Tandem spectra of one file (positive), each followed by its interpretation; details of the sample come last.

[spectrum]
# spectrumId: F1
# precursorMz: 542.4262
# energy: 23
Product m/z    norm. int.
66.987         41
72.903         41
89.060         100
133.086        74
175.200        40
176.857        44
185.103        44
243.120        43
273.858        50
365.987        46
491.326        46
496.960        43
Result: Ion formula C27H60NO9+; adduct and structure open. This scan alone may not settle the call. Some main peaks are unassigned, so the spectrum may be mixed. Retention 1629 s.

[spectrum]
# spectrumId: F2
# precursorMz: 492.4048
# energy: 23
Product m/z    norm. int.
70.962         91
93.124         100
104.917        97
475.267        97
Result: Best ion formula, uncertain: C30H54NO4+. This scan alone may not settle the call. Some main peaks are unassigned, so the spectrum may be mixed. Retention 1630 s.

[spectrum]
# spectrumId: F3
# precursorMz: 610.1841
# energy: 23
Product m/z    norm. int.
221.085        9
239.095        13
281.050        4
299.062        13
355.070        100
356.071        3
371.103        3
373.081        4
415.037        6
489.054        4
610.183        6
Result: Likely siloxane background ion. Estimated probability 0.95. Retention 1630 s.

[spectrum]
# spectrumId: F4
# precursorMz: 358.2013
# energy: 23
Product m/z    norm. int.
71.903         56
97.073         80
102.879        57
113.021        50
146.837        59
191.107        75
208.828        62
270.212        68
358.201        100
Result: Best ion formula, uncertain: C21H28NO4+. This scan alone may not settle the call. Retention 1630 s.

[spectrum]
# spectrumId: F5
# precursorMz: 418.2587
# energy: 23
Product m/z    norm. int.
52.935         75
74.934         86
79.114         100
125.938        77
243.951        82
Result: Best ion formula, uncertain: C24H36NO5+. This ion alone may not settle the call. Some main peaks are unassigned, so the spectrum may be mixed. Retention 1631 s.

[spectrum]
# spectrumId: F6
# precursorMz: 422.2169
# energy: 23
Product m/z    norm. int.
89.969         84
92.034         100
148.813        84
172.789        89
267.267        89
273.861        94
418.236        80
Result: Best ion formula, uncertain: C22H32NO7+. This ion alone may not settle the call. Some main peaks are unassigned, so the spectrum may be mixed. Retention 1631 s.

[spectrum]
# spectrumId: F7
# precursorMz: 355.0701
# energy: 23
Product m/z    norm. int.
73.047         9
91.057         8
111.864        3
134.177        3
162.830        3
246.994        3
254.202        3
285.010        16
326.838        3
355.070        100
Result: Likely siloxane background ion. Estimated probability 0.95. Retention 1631 s.

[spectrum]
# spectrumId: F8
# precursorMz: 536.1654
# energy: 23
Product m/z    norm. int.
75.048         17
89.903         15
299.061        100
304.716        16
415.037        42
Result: Likely siloxane background ion. This scan alone may not settle the call. Estimated probability 0.93. Retention 1632 s.

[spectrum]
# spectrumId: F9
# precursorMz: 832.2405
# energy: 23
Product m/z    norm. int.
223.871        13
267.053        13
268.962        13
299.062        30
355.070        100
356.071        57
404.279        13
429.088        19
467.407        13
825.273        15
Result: Likely siloxane background ion. Estimated probability 0.95. Retention 1632 s.

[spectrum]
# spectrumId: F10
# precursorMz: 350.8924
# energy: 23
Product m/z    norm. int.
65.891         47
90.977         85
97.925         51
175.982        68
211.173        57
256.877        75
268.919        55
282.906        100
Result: Likely inorganic or metal-containing ion. Estimated probability 0.65. Retention 1633 s.

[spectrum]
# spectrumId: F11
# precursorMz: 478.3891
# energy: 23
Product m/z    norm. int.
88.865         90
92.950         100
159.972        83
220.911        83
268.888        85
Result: Best ion formula, uncertain: C29H52NO4+. This scan alone may not settle the call. Some main peaks are unassigned, so the spectrum may be mixed. Retention 1633 s.

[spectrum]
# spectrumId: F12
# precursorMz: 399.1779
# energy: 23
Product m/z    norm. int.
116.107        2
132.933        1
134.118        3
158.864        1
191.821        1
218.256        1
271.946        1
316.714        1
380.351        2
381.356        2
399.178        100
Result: No formula scored well. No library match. Retention 1634 s.

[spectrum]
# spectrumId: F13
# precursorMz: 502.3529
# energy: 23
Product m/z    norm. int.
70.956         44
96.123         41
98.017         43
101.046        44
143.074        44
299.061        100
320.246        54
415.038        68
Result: Likely siloxane background ion. This scan alone may not settle the call. Estimated probability 0.93. Retention 1634 s.

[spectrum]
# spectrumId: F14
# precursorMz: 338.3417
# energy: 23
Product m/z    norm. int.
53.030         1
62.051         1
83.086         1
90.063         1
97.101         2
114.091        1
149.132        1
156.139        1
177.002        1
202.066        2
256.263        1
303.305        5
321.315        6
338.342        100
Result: Tentatively the lipid FA 22:1 amide (C22H43NO, [M+H]+). Estimated probability 0.66. Retention 1635 s.
Assigned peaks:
m/z 338.342 precursor
m/z 321.315 C22H41O+ (NH3 lost)
m/z 303.305 C22H39+ (H2O + NH3 lost)
m/z 256.263 C16H34NO+ (C6H10 lost)
m/z 156.139 C9H18NO+
m/z 149.132 C11H17+
m/z 114.091 C6H12NO+
m/z 97.101 C7H13+
m/z 83.086 C6H11+

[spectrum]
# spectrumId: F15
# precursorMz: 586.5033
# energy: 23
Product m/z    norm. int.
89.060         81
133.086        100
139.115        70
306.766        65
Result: Best ion formula, uncertain: C34H68NO6+. Retention 1635 s.

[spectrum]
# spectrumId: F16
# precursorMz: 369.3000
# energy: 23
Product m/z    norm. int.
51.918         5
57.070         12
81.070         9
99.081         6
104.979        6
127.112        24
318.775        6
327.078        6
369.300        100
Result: Best ion formula, uncertain: C22H41O4+. Retention 1636 s.
Assigned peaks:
m/z 369.300 precursor
m/z 127.112 C8H15O+
m/z 99.081 C6H11O+
m/z 81.070 C6H9+
m/z 57.070 C4H9+

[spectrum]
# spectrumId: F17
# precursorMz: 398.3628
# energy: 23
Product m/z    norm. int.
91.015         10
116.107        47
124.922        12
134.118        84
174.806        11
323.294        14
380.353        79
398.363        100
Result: Tentatively the lipid FA 18:1 amide of diisopropanolamine (C24H47NO3, [M+H]+). Estimated probability 0.62. Retention 1636 s.
Assigned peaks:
m/z 398.363 precursor
m/z 380.353 C24H46NO2+ (H2O lost)
m/z 323.294 C21H39O2+ (C3H9NO lost)
m/z 134.118 C6H16NO2+
m/z 116.107 C6H14NO+

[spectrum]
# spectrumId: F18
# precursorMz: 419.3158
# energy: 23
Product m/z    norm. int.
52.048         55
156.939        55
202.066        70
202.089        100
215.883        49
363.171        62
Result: Best ion formula, uncertain: C26H43O4+. This scan alone may not settle the call. Some main peaks are unassigned, so the spectrum may be mixed. The spectrum may be mixed. Retention 1636 s.

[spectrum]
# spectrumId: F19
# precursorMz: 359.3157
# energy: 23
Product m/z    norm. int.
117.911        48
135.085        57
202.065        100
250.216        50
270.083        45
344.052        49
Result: Ion formula C21H43O4+; adduct and structure open. This ion alone may not settle the call. Some main peaks are unassigned, so the spectrum may be mixed. The spectrum may be mixed. Retention 1638 s.

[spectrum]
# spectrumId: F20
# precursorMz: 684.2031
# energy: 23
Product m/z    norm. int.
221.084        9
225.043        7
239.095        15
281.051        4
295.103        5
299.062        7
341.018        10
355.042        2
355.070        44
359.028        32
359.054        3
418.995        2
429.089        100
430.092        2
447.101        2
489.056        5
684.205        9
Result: Likely siloxane background ion. Estimated probability 0.95. Retention 1639 s.

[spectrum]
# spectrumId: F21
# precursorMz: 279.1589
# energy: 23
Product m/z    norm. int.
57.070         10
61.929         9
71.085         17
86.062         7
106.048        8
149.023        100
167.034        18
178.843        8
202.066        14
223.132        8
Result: [M+H]+ of C16H22O4; a weak lead is MEHP, CCCCC(CC)COC(=O)c1ccccc1C(=O)O or something close to it. Estimated probability 0.64. Retention 1639 s.
Ranked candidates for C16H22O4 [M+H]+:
MEHP, CCCCC(CC)COC(=O)c1ccccc1C(=O)O (0.32)
Octyl hydrogen phthalate, CCCCCCCCOC(=O)c1ccccc1C(=O)O (0.04)
none of these (0.64)
Assigned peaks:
m/z 223.132 C13H19O3+ (C3H4O lost)
m/z 167.034 C8H7O4+
m/z 149.023 C8H5O3+
m/z 71.085 C5H11+
m/z 57.070 C4H9+

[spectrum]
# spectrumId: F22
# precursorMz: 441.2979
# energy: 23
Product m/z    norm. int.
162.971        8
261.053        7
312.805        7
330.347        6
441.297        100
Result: Best ion formula, uncertain: C26H42NaO4+. This ion alone may not settle the call. The spectrum may be mixed. Retention 1639 s.

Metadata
Source: Homo sapiens
Instrument: Thermo Orbitrap Exploris 240
Strain: HFF-hTERT fibroblasts
Material: cultured fibroblast cells
Time: 48 hours post infection
Treatment: HCMV infection (TB40/E-GFP)
Run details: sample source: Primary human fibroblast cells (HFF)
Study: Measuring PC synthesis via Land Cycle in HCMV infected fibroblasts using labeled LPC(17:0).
